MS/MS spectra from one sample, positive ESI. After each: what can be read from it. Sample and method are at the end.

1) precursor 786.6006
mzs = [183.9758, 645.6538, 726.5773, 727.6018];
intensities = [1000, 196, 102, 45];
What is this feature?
Precursor loses C2H4O2 to 726.5773. Ion formula probably C44H85NO8P+. This scan alone may not settle the call. Elutes at 3903 s.

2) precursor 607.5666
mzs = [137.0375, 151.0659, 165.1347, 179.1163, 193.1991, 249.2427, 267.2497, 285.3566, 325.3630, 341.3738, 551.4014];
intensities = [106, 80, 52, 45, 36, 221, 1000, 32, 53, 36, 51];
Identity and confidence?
The ion is C39H75O4+. This scan alone may not settle the call. Elutes at 3914 s.

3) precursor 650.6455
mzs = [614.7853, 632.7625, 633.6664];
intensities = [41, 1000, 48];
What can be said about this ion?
Ion formula probably C42H84NO3+. Much of the strong signal is not assigned to this ion. Elutes at 3932 s.

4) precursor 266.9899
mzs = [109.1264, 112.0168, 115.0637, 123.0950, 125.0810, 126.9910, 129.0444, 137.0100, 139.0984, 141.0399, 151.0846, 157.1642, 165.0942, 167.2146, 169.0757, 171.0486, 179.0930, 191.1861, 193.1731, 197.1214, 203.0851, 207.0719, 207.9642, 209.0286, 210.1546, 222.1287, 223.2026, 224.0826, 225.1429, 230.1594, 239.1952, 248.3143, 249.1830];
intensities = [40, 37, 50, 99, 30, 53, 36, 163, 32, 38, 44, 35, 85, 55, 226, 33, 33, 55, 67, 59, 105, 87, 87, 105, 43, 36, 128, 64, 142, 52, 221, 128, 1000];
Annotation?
Reads as inorganic or metal-containing ion. This scan alone may not settle the call. Elutes at 3957 s.

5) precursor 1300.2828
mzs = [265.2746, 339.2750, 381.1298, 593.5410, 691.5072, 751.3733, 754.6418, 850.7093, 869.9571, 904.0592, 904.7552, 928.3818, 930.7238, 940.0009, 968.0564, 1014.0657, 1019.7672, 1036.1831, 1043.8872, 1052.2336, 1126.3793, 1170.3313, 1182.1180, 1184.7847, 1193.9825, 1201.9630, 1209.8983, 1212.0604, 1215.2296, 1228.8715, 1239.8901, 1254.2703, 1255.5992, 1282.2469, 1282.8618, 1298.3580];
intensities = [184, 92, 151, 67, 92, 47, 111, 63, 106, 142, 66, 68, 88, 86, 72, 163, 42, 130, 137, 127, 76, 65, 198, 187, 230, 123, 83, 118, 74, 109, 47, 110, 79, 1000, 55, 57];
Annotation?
Ion formula probably C84H167N2O6+. Another ion of the same compound would help confirm this. Elutes at 3945 s.

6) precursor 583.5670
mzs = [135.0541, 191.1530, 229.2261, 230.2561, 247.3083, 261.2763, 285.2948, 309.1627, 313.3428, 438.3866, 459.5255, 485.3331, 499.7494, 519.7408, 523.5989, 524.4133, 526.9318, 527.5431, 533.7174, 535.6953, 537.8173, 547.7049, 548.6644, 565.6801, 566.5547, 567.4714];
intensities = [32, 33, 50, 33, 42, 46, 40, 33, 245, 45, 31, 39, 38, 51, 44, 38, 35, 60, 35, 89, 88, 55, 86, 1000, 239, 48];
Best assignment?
Ion formula probably C37H75O4+. This scan alone may not settle the call. Much of the strong signal is not assigned to this ion. Elutes at 3922 s.

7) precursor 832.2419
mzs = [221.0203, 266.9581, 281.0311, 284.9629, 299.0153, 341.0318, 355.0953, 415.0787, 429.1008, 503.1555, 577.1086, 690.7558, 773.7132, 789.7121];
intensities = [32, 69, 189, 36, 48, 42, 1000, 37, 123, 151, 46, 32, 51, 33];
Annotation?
Reads as siloxane background ion. This scan alone may not settle the call. Elutes at 3908 s.

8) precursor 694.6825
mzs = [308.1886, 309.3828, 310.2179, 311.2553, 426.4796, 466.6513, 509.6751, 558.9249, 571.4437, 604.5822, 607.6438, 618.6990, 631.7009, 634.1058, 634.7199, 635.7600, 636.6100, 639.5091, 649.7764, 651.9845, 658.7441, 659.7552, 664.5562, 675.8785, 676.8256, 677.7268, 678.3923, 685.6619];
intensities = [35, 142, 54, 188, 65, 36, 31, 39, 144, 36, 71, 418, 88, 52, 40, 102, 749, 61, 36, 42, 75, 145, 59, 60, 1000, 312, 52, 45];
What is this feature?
Reads as inorganic or metal-containing ion. Elutes at 3897 s.

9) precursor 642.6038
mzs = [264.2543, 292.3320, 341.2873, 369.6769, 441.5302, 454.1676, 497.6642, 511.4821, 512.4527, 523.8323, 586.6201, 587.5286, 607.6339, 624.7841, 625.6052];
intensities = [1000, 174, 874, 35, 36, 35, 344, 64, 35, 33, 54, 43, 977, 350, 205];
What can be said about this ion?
Ion formula probably C39H80NO5+. This scan alone may not settle the call. Much of the strong signal is not assigned to this ion. Elutes at 3915 s.

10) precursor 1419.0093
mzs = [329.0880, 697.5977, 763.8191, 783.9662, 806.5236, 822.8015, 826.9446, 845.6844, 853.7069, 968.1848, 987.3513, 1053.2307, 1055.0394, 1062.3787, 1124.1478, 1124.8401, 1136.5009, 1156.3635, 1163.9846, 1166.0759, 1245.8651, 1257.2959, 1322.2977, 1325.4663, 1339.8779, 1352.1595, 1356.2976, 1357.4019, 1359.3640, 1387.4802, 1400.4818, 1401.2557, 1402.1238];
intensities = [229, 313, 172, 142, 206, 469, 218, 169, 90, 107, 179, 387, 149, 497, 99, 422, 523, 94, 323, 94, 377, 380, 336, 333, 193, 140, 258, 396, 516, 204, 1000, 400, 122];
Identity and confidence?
Assigned ions: 1245.8651 C68H127O15P2+, 329.0880 C14H17O9+. Ion formula probably C77H146NO17P2+. Much of the strong signal is not assigned to this ion. Elutes at 3946 s.

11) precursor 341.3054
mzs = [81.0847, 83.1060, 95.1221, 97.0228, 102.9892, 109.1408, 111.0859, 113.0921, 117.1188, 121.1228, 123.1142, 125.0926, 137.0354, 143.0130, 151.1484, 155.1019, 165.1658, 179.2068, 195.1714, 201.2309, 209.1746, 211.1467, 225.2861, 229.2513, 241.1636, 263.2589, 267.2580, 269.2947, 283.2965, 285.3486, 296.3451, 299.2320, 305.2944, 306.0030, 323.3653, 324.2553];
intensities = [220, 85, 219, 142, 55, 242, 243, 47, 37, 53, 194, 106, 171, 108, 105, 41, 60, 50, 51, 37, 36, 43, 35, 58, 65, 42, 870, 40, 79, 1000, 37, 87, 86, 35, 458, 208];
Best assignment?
The ion is C21H41O3+. This scan alone may not settle the call. Much of the strong signal is not assigned to this ion. Elutes at 3925 s.

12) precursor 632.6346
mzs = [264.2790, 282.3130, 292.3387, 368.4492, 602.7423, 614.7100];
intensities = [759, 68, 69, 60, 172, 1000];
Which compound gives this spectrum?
Ion formula probably C42H82NO2+. This scan alone may not settle the call. Much of the strong signal is not assigned to this ion. Elutes at 3928 s.

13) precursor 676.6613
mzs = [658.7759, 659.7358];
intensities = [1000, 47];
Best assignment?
The ion is C44H86NO3+. This scan alone may not settle the call. Much of the strong signal is not assigned to this ion. Elutes at 3937 s.

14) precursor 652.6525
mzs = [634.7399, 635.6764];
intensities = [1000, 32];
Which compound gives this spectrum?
Ion formula probably C42H84NO3+. What was isolated is the M+2 isotope of that ion. Elutes at 3942 s.

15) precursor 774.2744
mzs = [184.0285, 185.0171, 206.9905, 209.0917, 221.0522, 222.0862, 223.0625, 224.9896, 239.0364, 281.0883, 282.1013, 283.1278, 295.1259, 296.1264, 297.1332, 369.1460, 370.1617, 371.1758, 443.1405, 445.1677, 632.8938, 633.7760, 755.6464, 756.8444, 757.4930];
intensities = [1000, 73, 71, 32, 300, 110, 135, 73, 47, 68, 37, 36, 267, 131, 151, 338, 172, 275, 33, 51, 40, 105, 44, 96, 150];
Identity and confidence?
Reads as siloxane background ion. This scan alone may not settle the call. Elutes at 3921 s.

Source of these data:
Organism or sample type: Homo sapiens
Acquired on: LTQ Orbitrap Velos
Sample metadata: material: primary lung fibroblasts; time: 48 h; method: lipidomics LC-MS/MS, positive mode, HSS T3, LTQ Orbitrap Velos; treatment: mock infection (no virus)
Dataset: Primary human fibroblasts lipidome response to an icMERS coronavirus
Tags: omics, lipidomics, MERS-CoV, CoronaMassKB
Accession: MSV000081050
